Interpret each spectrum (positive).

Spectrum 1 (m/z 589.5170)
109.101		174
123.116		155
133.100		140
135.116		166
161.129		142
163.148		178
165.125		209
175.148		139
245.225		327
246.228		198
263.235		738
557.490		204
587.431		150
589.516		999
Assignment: Ion formula probably C38H69O4+. Confidence 0.80. Eluted at 654 s.
Peaks: 589.516 C38H69O4+ (precursor) | 557.490 C37H65O3+ loss of CH4O | 263.235 C18H31O+ | 245.225 C18H29+ | 175.148 C13H19+ | 163.148 C12H19+ | 135.116 C10H15+ | 133.100 C10H13+ | 123.116 C9H15+ | 109.101 C8H13+

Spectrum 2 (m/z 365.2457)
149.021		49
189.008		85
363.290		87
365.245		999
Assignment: Composition C23H34NaO2+; not identified further. Another ion of the same compound would help confirm this. Eluted at 629 s.

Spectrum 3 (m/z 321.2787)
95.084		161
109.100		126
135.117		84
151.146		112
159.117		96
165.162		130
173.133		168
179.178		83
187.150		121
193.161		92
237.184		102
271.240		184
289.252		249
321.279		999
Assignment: C21H37O2+; most likely C21H36O2 as [M+H]+. No structure assigned. Likely class: Fatty Acyls. Confidence 0.94. Eluted at 665 s.
Peaks: 321.279 C21H37O2+ (precursor) | 289.252 C20H33O+ loss of CH4O | 271.240 C20H31+ loss of CH6O2 | 237.184 C15H25O2+ loss of C6H12 | 173.133 C13H17+ | 159.117 C12H15+ | 135.117 C10H15+ | 109.100 C8H13+

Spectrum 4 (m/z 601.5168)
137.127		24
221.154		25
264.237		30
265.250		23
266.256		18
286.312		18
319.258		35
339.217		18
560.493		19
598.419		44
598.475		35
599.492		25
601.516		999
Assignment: Ion formula probably C37H70NaO4+. Another ion of the same compound would help confirm this. Eluted at 614 s.

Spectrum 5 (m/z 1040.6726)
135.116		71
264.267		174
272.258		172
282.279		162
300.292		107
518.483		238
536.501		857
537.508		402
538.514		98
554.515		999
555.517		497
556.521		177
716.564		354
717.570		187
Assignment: C52H98NO19+; most likely C52H97NO19 as [M+H]+. No structure assigned. Some main peaks are unassigned, so the spectrum may be mixed. Eluted at 640 s.

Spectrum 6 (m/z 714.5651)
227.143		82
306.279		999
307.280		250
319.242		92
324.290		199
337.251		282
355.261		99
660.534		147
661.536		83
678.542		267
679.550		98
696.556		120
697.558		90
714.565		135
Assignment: Neutral losses: 2 H2O to 678.542, 3 H2O to 660.534. Eluted at 641 s.

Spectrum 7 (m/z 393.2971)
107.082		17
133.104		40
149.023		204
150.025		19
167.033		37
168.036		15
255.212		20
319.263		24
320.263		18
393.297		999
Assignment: C22H42NaO4+; most likely C22H42O4 as [M+Na]+. No structure assigned. Eluted at 669 s.

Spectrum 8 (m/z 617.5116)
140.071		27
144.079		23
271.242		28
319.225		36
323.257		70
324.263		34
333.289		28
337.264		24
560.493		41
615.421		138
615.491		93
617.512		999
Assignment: Composition C37H70NaO5+; not identified further. A better scan would help confirm this. Eluted at 604 s.

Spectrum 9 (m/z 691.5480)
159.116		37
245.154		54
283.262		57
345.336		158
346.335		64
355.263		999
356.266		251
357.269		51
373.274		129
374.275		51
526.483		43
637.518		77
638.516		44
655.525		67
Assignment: C42H75O7+; most likely C42H74O7 as [M+H]+. No structure assigned. Confidence 0.79. Eluted at 650 s.
Candidates for C42H74O7 [M+H]+, with the chance of each: CCCCCCC(O)CCCCCCCCCCC(=O)OC1CCC2(C)C(C1)CC(O)C1C2CC(O)C2(C)C(C(C)CCC(=O)O)CCC12 (in silico), p=17% | CCCCCCC(CCCCCCCCCCC(=O)O)OC(=O)CCC(C)C1CCC2C3C(O)CC4CC(O)CCC4(C)C3CC(O)C12C (in silico), p=4% | not listed, p=79%
Peaks: 655.525 C42H71O5+ loss of 2 H2O | 637.518 C42H69O4+ loss of 3 H2O | 373.274 C24H37O3+ | 355.263 C24H35O2+ | 345.336 C21H45O3+ | 283.262 C18H35O2+

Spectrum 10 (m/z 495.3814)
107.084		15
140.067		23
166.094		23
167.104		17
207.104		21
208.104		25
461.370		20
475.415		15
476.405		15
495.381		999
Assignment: Ion formula probably C31H52NaO3+. Another ion of the same compound would help confirm this. Eluted at 606 s.

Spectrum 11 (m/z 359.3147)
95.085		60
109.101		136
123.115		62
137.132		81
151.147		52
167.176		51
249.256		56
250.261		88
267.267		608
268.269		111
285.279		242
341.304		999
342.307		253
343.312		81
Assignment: Likely the lipid MG 18:0 (C21H42O4, [M+H]+). Confidence 0.74. Eluted at 616 s.
Peaks: 341.304 C21H41O3+ loss of H2O | 285.279 C18H37O2+ loss of C3H6O2 | 267.267 C18H35O+ loss of C3H8O3 | 249.256 C18H33+ | 151.147 C11H19+ | 137.132 C10H17+ | 109.101 C8H13+ | 95.085 C7H11+

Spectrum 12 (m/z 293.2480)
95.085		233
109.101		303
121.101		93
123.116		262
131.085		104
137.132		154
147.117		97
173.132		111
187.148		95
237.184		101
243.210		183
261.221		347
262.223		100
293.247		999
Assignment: A weak lead: FA 18:3 methyl ester, C19H32O2, [M+H]+. Confidence 0.66. Eluted at 619 s.
Peaks: 293.247 C19H33O2+ (precursor) | 261.221 C18H29O+ loss of CH4O | 243.210 C18H27+ loss of CH6O2 | 237.184 C15H25O2+ loss of C4H8 | 147.117 C11H15+ | 137.132 C10H17+ | 131.085 C10H11+ | 123.116 C9H15+ | 121.101 C9H13+ | 109.101 C8H13+ | 95.085 C7H11+

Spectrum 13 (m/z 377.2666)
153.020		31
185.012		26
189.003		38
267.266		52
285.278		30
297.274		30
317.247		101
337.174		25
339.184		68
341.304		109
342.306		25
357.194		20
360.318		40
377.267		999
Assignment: Ion formula probably C21H38NaO4+. A better scan would help confirm this. Eluted at 614 s.

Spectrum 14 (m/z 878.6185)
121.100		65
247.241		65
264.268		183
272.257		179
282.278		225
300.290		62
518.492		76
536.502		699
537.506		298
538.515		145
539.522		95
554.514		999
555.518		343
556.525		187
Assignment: A weak lead: Hex2Cer 34:1;O3, C46H87NO14, [M+H]+. Confidence 0.73. Eluted at 663 s.
Peaks: 554.514 C34H68NO4+ | 536.502 C34H66NO3+ | 518.492 C34H64NO2+ | 300.290 C18H38NO2+ | 282.278 C18H36NO+ | 272.257 C16H34NO2+ | 264.268 C18H34N+ | 247.241 C18H31+

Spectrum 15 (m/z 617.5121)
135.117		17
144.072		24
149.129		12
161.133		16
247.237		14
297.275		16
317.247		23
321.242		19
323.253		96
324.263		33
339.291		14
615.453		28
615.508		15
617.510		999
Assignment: C37H70NaO5+; most likely C37H70O5 as [M+Na]+. No structure assigned. Likely class: Fatty Acyls. Another ion of the same compound would help confirm this. Confidence 0.90. Eluted at 636 s.
Peaks: 323.253 C18H36NaO3+ | 321.242 C20H33O3+ | 317.247 C21H33O2+ | 161.133 C12H17+ | 135.117 C10H15+

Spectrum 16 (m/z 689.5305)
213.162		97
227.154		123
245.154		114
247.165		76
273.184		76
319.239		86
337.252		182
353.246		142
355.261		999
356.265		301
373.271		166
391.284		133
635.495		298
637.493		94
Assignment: Neutral losses: 3 H2O to 635.495. Eluted at 624 s.

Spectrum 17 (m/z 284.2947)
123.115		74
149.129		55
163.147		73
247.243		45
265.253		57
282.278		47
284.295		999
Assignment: Composition C18H38NO+; not identified further. Eluted at 604 s.

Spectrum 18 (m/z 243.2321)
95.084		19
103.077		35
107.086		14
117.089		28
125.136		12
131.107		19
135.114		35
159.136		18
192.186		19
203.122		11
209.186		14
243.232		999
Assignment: C15H31O2+; most likely C15H30O2 as [M+H]+. No structure assigned. Eluted at 632 s.

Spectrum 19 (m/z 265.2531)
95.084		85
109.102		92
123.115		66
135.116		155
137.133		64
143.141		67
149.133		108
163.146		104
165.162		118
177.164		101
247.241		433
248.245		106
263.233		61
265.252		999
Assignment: Composition C18H33O+; not identified further. A better scan would help confirm this. Eluted at 609 s.

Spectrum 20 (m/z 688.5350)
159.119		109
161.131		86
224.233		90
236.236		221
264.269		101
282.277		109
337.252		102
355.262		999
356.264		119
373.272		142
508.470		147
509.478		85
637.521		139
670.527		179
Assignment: A weak lead: HexCer 32:1;O3, C38H73NO9, [M+H]+. Confidence 0.66. Eluted at 665 s.
Peaks: 670.527 C38H72NO8+ loss of H2O | 508.470 C32H62NO3+ | 373.272 C24H37O3+ | 355.262 C24H35O2+ | 337.252 C24H33O+ | 282.277 C18H36NO+ | 264.269 C18H34N+ | 236.236 C16H30N+ | 161.131 C12H17+

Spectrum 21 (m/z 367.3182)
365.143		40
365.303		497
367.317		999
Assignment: Ion formula probably C21H44NaO3+. A better scan would help confirm this. Eluted at 649 s.

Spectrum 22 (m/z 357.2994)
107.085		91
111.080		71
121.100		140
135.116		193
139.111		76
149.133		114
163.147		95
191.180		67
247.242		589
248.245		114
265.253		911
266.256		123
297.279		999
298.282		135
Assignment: C21H41O4+; most likely C21H40O4 as [M+H]+. No structure assigned. Confidence 0.99. Eluted at 645 s.
Candidates for C21H40O4 [M+H]+, with the chance of each: methyl 10-acetyloxyoctadecanoate, CCCCCCCCC(CCCCCCCCC(=O)OC)OC(C)=O, p=7% | methyl 9-acetyloxyoctadecanoate, CCCCCCCCCC(CCCCCCCC(=O)OC)OC(C)=O, p=6% | methyl 3-acetyloxyoctadecanoate, CCCCCCCCCCCCCCCC(CC(=O)OC)OC(C)=O, p=5% | not listed, p=82%
Peaks: 297.279 C19H37O2+ loss of C2H4O2 | 265.253 C18H33O+ loss of C3H8O3 | 247.242 C18H31+ | 191.180 C14H23+ | 163.147 C12H19+ | 149.133 C11H17+ | 139.111 C9H15O+ | 135.116 C10H15+ | 121.100 C9H13+ | 111.080 C7H11O+ | 107.085 C8H11+

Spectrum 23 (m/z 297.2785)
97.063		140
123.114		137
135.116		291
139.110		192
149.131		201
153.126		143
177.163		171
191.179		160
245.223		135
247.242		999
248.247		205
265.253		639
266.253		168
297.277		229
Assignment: C19H37O2+; most likely C19H36O2 as [M+H]+. No structure assigned. Likely class: Fatty Acyls. Confidence 0.94. Eluted at 615 s.
Peaks: 297.277 C19H37O2+ (precursor) | 265.253 C18H33O+ loss of CH4O | 247.242 C18H31+ loss of CH6O2 | 153.126 C10H17O+ | 149.131 C11H17+ | 135.116 C10H15+

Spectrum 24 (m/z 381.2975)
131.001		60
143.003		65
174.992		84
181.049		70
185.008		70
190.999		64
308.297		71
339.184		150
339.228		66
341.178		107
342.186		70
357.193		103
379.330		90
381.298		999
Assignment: Ion formula probably C21H42NaO4+. A better scan would help confirm this. Eluted at 607 s.

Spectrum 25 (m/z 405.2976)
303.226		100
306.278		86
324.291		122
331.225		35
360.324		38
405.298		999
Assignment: Ion formula probably C23H42NaO4+. Another ion of the same compound would help confirm this. Eluted at 611 s.

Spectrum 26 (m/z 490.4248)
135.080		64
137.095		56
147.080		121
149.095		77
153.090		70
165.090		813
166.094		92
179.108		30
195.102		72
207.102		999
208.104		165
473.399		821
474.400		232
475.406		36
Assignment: Likely alpha-TOCHOPHERYL ACETATE, CC(=O)Oc1c(C)c(C)c2c(c1C)CCC(C)(CCCC(C)CCCC(C)CCCC(C)C)O2 or a close isomer (C31H52O3, [M+NH4]+). Likely class: Prenol lipids. Confidence 0.79. Eluted at 625 s.
Candidates for C31H52O3 [M+NH4]+, with the chance of each: alpha-TOCHOPHERYL ACETATE, CC(=O)Oc1c(C)c(C)c2c(c1C)CCC(C)(CCCC(C)CCCC(C)CCCC(C)C)O2, p=79% | not listed, p=21%
Peaks: 473.399 C31H53O3+ loss of NH3 | 207.102 C12H15O3+ | 195.102 C11H15O3+ | 165.090 C10H13O2+ | 153.090 C9H13O2+ | 149.095 C10H13O+ | 147.080 C10H11O+ | 137.095 C9H13O+ | 135.080 C9H11O+

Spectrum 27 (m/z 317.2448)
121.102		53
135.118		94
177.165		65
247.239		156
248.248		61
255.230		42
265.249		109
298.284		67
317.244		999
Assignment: A weak lead: FA 18:2 methyl ester, C19H34O2, [M+Na]+. Eluted at 651 s.

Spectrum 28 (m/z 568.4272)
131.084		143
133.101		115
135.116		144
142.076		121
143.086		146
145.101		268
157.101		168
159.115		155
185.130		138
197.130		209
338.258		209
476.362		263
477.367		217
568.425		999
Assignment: By mass alone: 157.101 C12H13+, 145.101 C11H13+, 143.086 C11H11+, 135.116 C10H15+, 133.101 C10H13+. Eluted at 667 s.

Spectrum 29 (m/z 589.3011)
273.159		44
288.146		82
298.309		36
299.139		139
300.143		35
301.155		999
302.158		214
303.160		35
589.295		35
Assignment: Tentatively CCC1=C(C)C(=O)NC1=Cc1[nH]c(Cc2[nH]c(CC3=NC(=O)C(C)=C3CC)c(CCC(=O)O)c2C)c(C)c1CCC(=O)O or a related isomer (C33H40N4O6, [M+H]+). Likely class: Tetrapyrroles and derivatives. Confidence 0.51. Eluted at 659 s.
Candidates for C33H40N4O6 [M+H]+, with the chance of each: CCC1=C(C)C(=Cc2[nH]c(Cc3[nH]c(C=C4NC(=O)C(CC)=C4C)c(C)c3CCC(=O)O)c(CCC(=O)O)c2C)NC1=O, p=25% | CCC1=C(C)C(=Cc2[nH]c(Cc3[nH]c(C=C4NC(=O)C(C)=C4CC)c(C)c3CCC(=O)O)c(CCC(=O)O)c2C)NC1=O, p=20% | CCC1=C(C)C(=O)N=C1Cc1[nH]c(Cc2[nH]c(CC3=NC(=O)C(C)=C3CC)c(C)c2CCC(=O)O)c(CCC(=O)O)c1C, p=6% | CCC1=C(C)C(=O)NC1=Cc1[nH]c(Cc2[nH]c(CC3=NC(=O)C(C)=C3CC)c(CCC(=O)O)c2C)c(C)c1CCC(=O)O, p=4% | not listed, p=45%
Peaks: 589.295 C33H41N4O6+ (precursor) | 301.155 C17H21N2O3+ | 299.139 C17H19N2O3+ | 273.159 C16H21N2O2+

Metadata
Species: Homo sapiens
Instrument: maXis
Study design: Fecal samples from people with cystic fibrosis were profiled by LC-MS for GNPS analysis.
Material: feces
Clinical group: cystic fibrosis
Title: CF Fecal study
